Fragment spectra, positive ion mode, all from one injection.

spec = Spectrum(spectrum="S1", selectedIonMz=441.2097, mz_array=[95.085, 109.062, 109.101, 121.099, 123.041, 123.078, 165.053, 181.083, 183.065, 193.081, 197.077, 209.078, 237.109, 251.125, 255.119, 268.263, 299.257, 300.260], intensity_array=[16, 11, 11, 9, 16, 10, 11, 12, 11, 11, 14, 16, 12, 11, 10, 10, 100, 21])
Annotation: Fragments with one fitting formula: 95.085 C7H11+. RT 397 s.

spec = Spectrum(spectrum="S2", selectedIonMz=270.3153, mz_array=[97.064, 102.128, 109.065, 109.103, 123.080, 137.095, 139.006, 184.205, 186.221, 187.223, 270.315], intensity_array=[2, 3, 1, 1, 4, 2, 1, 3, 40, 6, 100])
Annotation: Ion formula C18H40N+; adduct and structure open. A better scan would help confirm this. Estimated probability 0.97. RT 404 s.

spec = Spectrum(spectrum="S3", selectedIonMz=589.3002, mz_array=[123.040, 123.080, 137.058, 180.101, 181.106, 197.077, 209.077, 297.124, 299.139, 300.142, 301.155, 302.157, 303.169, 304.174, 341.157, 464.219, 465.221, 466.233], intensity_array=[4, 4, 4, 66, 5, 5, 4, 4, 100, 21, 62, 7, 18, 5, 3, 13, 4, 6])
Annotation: Assigned ions: 464.219 C31H30NO3+, 303.169 C17H23N2O3+, 180.101 C10H14NO2+. Tentatively C=CC1=C(C)C(Cc2[nH]c(Cc3[nH]c(C=C4NC(=O)C(C)=C4CC)c(C)c3CCC(=O)O)c(CCC(=O)O)c2C)NC1=O or a related isomer (C33H40N4O6, [M+H]+). Likely class: Tetrapyrroles and derivatives. Estimated probability 0.51. RT 425 s.

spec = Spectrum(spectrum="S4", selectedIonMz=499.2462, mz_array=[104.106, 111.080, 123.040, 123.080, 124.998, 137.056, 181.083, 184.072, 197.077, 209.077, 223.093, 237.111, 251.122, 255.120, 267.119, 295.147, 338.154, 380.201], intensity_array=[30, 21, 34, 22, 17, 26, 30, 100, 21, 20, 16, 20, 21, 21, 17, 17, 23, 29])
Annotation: Fragments with one fitting formula: 111.080 C7H11O+, 104.106 C5H14NO+. RT 424 s.

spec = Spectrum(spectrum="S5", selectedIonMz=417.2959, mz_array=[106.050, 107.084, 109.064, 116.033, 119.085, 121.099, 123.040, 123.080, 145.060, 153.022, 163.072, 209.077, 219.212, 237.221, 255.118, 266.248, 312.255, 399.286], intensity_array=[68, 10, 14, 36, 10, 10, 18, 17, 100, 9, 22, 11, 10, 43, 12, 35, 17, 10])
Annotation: Likely formula C21H40N2O6 ([M+H]+, ion C21H41N2O6+). A better scan would help confirm this. Estimated probability 0.90. RT 405 s.
Chance of each structure for C21H40N2O6 [M+H]+: 10% CCCCCCCCCCCCCC(O)CC(=O)NCC(=O)NC(CO)C(=O)O (in silico) | 6% CC(C)CCCCCCCCCCC(O)CC(=O)NCC(=O)NC(CO)C(=O)O (in silico) | 84% other

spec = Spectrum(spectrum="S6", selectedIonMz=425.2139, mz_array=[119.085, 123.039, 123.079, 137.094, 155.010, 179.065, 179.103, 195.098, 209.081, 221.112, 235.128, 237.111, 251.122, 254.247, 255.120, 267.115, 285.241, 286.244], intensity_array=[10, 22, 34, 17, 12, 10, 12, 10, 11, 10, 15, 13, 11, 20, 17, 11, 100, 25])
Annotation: Tentative composition C20H34NaO8+. The call may need more than this one scan. Estimated probability 0.63. RT 381 s.

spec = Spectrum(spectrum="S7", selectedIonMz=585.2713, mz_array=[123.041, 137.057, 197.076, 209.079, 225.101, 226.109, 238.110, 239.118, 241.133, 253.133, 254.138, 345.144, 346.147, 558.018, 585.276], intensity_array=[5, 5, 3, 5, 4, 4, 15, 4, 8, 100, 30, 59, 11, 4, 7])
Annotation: Tentative composition C33H37N4O6+. A better scan would help confirm this. RT 377 s.

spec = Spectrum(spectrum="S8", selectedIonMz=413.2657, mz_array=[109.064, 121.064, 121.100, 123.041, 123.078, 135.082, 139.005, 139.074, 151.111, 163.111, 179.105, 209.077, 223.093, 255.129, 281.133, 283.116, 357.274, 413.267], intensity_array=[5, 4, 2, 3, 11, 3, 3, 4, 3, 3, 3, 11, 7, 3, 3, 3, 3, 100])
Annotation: Fragments with one fitting formula: 151.111 C10H15O+, 121.100 C9H13+, 121.064 C8H9O+, 109.064 C7H9O+. RT 370 s.

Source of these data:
Source given for the study: Homo sapiens
Mass spectrometer: maXis
Method: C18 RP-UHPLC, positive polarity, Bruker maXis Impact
Extract: ethanol
Data set: CIAO C18-LC-MS/MS Positive Polarity
